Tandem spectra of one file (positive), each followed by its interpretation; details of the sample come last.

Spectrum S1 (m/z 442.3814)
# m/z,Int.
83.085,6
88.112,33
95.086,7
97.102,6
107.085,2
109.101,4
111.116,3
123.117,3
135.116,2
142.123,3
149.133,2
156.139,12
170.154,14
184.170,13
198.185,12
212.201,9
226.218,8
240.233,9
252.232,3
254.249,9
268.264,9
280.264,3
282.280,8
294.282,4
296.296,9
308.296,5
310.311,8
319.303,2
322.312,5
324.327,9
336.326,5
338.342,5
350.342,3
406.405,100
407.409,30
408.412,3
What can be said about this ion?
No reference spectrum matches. Formula: undetermined. Mass differences fit HCl to 406.405. Low-mass fragments fit 170.154 C10H20NO+, 156.139 C9H18NO+, 97.102 C7H13+, 95.086 C7H11+, 88.112 C5H14N+, 83.085 C6H11+. Eluted at 613 s.

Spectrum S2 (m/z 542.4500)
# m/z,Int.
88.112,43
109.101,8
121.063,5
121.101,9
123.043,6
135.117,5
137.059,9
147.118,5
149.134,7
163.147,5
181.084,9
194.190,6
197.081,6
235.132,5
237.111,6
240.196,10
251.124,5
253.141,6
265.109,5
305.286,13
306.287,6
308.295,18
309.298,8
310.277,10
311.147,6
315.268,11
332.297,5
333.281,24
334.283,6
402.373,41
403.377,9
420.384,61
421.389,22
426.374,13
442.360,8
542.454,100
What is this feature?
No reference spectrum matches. Formula: undetermined. Low-mass fragments fit 135.117 C10H15+, 121.101 C9H13+, 109.101 C8H13+, 88.112 C5H14N+. Eluted at 629 s.

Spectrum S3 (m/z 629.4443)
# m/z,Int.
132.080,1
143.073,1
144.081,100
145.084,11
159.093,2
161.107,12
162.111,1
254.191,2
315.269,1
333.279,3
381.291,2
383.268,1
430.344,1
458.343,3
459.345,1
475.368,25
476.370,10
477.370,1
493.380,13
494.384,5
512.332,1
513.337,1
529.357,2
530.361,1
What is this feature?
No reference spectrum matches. Formula: undetermined. Low-mass fragments fit 161.107 C10H13N2+. Eluted at 609 s.

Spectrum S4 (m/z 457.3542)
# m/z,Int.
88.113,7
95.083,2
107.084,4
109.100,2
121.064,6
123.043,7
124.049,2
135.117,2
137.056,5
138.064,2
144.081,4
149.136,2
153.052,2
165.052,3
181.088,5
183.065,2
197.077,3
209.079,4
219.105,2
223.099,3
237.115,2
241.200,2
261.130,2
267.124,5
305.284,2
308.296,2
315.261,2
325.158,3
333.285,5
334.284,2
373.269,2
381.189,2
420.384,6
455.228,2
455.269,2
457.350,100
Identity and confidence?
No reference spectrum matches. Formula: undetermined. Low-mass fragments fit 135.117 C10H15+, 88.113 C5H14N+. Eluted at 623 s.

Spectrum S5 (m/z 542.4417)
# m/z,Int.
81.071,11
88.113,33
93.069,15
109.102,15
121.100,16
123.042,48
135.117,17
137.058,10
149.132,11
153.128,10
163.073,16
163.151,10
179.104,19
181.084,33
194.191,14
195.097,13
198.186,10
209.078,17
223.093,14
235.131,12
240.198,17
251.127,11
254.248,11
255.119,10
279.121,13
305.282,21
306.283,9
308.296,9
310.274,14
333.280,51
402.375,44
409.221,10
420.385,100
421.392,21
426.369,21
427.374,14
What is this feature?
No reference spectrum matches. Formula: undetermined. Low-mass fragments fit 153.128 C10H17O+, 135.117 C10H15+, 109.102 C8H13+, 81.071 C6H9+. Eluted at 631 s.

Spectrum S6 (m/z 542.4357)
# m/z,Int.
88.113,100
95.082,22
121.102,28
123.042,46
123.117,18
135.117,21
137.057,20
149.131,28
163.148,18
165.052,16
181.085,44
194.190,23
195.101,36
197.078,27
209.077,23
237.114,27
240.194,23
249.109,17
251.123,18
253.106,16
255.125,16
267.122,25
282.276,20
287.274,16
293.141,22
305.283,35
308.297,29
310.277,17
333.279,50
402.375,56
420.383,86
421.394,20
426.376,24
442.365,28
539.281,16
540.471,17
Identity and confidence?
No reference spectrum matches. Formula: undetermined. Low-mass fragments fit 163.148 C12H19+, 135.117 C10H15+, 123.117 C9H15+, 88.113 C5H14N+. Eluted at 626 s.

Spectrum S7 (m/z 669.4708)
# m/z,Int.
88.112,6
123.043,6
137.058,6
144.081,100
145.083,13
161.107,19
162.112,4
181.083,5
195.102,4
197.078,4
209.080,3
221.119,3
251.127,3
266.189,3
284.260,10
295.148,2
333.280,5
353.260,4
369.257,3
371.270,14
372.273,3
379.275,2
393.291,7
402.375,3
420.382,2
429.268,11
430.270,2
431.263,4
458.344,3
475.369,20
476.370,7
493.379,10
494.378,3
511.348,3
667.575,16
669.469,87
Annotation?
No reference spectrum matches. Formula: undetermined. Low-mass fragments fit 161.107 C10H13N2+, 88.112 C5H14N+. Eluted at 632 s.

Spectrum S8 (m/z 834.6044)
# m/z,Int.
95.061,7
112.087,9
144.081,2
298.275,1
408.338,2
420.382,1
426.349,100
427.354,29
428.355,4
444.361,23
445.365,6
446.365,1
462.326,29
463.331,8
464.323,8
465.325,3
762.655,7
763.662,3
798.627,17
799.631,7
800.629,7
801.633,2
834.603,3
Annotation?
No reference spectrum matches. Formula: undetermined. Mass differences fit HCl to 798.627. Low-mass fragments fit 112.087 C5H10N3+, 95.061 C5H7N2+. Eluted at 634 s.

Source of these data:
Acquired on: maXis
Sample: run type: standard; method: LC-MS/MS positive mode, maXis Q-ToF; material: synthetic N-acyl amide mixture from C22:2 fatty acid
Dataset: Synthetic mixtures of acyl amides
Accession: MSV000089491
